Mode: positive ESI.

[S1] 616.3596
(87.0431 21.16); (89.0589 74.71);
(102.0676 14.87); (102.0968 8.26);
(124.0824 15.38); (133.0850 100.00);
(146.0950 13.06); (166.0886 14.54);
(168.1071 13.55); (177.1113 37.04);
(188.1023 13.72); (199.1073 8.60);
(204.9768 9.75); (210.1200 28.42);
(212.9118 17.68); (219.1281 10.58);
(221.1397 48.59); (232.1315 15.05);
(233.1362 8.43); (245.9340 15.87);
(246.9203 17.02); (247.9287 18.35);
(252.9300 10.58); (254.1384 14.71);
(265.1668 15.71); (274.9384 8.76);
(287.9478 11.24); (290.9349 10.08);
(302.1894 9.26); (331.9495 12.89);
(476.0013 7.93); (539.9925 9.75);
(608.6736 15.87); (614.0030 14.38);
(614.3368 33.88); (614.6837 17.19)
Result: Small ions: 89.0589 C4H9O2+, 87.0431 C4H7O2+. Possible markers: 89.0589 (polyethylene glycol unit). Eluted at 3.8 min.

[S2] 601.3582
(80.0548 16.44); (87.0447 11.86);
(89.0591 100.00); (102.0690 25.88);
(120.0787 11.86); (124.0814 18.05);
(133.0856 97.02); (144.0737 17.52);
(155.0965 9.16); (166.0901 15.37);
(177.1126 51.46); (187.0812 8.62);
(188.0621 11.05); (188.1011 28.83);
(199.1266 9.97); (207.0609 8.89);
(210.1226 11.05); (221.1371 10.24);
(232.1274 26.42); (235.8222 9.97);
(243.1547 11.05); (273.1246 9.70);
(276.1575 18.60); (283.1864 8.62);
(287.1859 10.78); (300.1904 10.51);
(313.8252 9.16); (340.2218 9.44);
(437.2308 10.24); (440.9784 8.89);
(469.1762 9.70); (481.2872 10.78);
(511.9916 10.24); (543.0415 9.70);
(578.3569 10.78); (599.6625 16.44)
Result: Small ions: 89.0591 C4H9O2+, 87.0447 C4H7O2+. Possible markers: 89.0591 (polyethylene glycol unit). Eluted at 3.8 min.

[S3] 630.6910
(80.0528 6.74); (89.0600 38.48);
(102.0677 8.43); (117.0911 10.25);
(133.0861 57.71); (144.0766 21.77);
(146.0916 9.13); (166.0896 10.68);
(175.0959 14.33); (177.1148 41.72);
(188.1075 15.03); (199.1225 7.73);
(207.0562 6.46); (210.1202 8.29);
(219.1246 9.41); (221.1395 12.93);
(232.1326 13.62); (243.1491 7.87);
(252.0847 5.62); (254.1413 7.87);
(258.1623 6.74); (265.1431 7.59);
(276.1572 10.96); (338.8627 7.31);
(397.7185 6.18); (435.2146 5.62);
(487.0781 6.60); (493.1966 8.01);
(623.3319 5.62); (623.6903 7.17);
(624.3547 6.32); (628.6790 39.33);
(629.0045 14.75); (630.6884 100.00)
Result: Small ions: 146.0916 C5H12N3O2+, 89.0600 C4H9O2+. Possible markers: 89.0600 (polyethylene glycol unit). Eluted at 3.9 min.

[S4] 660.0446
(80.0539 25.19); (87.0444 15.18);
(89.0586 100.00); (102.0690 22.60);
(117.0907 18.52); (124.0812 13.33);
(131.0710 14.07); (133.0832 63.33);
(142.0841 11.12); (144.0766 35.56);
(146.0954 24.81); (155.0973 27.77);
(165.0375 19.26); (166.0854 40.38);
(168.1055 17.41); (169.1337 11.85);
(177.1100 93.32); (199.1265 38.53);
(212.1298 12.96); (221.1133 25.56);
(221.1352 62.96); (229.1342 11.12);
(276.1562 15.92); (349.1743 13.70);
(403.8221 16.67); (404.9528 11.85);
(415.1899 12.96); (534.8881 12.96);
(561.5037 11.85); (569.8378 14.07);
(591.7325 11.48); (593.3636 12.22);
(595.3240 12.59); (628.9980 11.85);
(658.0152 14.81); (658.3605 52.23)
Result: Small ions: 131.0710 C6H11O3+, 89.0586 C4H9O2+, 87.0444 C4H7O2+. Possible markers: 89.0586 (polyethylene glycol unit). Eluted at 3.9 min.

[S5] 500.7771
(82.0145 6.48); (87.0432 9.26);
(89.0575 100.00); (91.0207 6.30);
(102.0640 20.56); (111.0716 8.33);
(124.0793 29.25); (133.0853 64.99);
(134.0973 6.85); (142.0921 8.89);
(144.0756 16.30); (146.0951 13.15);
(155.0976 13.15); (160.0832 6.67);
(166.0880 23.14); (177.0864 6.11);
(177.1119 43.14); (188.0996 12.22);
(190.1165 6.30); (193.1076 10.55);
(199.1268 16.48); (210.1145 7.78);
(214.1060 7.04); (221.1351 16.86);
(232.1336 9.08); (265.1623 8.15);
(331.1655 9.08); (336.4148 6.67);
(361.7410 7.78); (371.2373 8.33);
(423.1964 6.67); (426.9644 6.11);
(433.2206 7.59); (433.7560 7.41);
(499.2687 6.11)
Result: Small ions: 144.0756 C5H10N3O2+, 134.0973 C9H12N+, 87.0432 C4H7O2+. Eluted at 3.9 min.

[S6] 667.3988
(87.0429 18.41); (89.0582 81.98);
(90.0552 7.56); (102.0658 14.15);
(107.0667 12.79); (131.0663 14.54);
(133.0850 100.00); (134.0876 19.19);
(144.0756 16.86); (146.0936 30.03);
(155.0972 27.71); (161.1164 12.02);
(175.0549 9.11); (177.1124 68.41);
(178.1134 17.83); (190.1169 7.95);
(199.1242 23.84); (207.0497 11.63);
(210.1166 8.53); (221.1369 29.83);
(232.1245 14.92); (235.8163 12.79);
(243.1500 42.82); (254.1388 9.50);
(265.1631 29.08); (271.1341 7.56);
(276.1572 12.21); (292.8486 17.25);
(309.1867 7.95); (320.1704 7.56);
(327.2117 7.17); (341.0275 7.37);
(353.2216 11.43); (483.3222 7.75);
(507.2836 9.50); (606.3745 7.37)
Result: Small ions: 144.0756 C5H10N3O2+, 90.0552 C3H8NO2+, 87.0429 C4H7O2+. Eluted at 3.9 min.

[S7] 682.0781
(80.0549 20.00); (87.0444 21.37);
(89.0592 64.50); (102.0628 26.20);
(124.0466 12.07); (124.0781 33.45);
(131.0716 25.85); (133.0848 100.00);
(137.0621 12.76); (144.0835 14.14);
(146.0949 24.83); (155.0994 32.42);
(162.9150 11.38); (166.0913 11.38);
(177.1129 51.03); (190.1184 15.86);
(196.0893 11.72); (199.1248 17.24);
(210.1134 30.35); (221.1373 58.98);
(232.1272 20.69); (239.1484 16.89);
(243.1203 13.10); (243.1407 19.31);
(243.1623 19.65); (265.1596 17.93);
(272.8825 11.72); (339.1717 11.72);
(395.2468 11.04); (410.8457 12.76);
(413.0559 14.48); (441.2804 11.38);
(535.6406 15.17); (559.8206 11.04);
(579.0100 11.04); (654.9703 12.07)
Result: Small ions: 89.0592 C4H9O2+, 87.0444 C4H7O2+. Possible markers: 89.0592 (polyethylene glycol unit). Eluted at 3.9 min.

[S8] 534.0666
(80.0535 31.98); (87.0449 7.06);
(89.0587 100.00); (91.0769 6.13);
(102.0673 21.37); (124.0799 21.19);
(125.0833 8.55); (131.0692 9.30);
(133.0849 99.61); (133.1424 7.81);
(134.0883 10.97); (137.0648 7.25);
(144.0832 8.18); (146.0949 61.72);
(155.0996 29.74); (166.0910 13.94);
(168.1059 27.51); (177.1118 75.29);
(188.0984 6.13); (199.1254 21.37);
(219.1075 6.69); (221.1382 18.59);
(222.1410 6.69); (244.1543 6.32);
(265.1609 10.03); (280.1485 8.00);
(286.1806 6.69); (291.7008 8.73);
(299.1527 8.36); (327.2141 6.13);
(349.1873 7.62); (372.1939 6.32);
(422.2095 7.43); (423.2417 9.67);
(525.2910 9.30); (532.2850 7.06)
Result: Small ions: 89.0587 C4H9O2+, 87.0449 C4H7O2+. Possible markers: 89.0587 (polyethylene glycol unit). Eluted at 4.0 min.

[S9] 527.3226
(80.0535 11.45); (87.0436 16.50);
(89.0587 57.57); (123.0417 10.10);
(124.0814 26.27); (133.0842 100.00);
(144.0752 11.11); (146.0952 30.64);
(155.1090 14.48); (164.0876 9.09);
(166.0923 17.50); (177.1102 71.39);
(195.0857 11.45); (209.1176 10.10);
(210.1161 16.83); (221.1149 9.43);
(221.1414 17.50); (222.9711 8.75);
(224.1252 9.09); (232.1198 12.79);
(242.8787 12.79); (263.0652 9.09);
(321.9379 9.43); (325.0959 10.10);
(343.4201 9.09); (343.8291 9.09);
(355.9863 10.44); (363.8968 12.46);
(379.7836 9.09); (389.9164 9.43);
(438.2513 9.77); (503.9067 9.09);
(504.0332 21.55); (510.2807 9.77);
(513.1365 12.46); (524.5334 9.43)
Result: Tentative composition C28H47O9+. Some main peaks are unassigned, so the spectrum may be mixed. Eluted at 4.0 min.

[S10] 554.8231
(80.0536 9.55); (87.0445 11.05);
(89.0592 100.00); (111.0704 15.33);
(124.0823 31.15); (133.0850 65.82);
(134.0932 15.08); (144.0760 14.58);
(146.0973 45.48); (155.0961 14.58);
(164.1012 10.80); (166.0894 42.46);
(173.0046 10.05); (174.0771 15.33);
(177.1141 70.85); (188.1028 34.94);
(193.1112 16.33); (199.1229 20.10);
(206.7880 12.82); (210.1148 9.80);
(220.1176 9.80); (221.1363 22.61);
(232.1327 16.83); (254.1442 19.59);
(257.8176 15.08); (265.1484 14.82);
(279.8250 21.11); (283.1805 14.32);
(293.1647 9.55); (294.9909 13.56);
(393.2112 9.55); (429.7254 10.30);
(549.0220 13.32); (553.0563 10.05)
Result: Small ions: 146.0973 C10H12N+, 144.0760 C5H10N3O2+, 89.0592 C4H9O2+, 87.0445 C4H7O2+. Possible markers: 89.0592 (polyethylene glycol unit). Eluted at 4.0 min.

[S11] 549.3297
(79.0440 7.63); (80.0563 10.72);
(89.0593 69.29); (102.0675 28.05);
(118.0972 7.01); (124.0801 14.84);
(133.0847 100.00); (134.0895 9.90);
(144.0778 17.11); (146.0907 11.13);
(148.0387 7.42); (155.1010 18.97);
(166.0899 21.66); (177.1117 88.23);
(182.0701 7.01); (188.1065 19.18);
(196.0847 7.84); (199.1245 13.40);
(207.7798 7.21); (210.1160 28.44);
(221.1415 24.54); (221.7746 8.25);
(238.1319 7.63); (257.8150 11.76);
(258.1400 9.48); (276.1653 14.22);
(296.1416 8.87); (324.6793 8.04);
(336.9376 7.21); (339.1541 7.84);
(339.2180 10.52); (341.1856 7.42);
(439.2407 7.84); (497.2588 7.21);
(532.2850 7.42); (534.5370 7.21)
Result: Small ions: 118.0972 C4H12N3O+, 89.0593 C4H9O2+. Possible markers: 89.0593 (polyethylene glycol unit). Eluted at 4.0 min.

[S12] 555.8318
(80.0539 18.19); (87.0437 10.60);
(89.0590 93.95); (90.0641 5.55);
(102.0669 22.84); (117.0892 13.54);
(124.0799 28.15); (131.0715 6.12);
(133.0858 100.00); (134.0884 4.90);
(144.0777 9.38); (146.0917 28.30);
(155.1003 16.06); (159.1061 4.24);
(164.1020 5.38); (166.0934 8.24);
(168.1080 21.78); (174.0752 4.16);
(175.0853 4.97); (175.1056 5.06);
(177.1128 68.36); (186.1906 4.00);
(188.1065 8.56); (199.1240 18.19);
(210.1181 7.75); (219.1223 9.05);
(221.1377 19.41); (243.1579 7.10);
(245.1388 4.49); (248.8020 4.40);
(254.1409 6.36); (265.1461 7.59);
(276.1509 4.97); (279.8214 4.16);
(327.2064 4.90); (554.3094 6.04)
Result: Small ions: 146.0917 C5H12N3O2+, 89.0590 C4H9O2+, 87.0437 C4H7O2+. Possible markers: 89.0590 (polyethylene glycol unit). Eluted at 4.0 min.

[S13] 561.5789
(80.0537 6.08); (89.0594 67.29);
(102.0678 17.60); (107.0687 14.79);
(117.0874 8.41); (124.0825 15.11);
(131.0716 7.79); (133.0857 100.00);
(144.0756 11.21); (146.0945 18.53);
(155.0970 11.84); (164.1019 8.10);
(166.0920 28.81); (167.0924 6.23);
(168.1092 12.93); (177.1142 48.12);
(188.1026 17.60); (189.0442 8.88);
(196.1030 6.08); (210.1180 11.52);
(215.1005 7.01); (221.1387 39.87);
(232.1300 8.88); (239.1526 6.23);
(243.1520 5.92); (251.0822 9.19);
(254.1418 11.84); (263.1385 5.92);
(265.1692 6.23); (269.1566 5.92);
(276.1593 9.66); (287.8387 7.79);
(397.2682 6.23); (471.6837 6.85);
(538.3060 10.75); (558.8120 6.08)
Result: Small ions: 144.0756 C5H10N3O2+, 89.0594 C4H9O2+. Possible markers: 89.0594 (polyethylene glycol unit). Eluted at 4.0 min.

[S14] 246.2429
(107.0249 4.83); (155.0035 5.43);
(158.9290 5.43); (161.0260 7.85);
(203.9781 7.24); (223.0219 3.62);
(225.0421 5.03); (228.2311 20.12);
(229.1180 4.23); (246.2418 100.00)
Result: Tentative composition C14H32NO2+. Eluted at 4.0 min.

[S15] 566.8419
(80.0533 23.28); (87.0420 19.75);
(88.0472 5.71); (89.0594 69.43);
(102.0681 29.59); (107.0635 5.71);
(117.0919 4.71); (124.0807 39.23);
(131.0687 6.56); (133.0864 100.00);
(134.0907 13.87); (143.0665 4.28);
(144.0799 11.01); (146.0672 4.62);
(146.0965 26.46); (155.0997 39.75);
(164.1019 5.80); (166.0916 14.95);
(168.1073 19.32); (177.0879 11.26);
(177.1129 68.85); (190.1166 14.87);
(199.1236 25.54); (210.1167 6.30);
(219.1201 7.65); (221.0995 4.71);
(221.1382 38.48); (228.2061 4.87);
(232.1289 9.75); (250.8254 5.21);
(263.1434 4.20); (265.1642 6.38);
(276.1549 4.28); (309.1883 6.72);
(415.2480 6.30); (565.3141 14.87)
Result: Small ions: 146.0965 C10H12N+, 89.0594 C4H9O2+. Possible markers: 89.0594 (polyethylene glycol unit). Eluted at 4.0 min.

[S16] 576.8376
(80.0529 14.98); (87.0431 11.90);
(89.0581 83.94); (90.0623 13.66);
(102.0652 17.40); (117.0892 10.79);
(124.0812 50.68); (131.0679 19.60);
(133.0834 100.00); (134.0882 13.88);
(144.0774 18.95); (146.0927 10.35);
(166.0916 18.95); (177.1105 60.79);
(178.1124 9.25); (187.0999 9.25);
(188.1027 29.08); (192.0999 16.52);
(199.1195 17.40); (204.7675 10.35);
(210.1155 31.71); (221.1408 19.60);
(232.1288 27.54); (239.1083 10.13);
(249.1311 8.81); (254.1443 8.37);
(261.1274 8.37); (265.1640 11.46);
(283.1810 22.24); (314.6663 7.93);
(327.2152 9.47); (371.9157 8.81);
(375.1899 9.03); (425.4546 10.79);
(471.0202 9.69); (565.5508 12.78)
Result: Small ions: 102.0652 C3H8N3O+, 87.0431 C4H7O2+. Eluted at 4.0 min.

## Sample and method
Organism: Homo sapiens
Instrument: impact
Study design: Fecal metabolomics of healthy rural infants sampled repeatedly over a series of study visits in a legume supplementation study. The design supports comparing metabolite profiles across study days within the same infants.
Material: feces
Method: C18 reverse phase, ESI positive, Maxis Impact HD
Time: day 2
Clinical group: healthy
Extract: ethanol-water (9:1)
Title: Malawi Legume Study
Tags: Stool, metabolomics
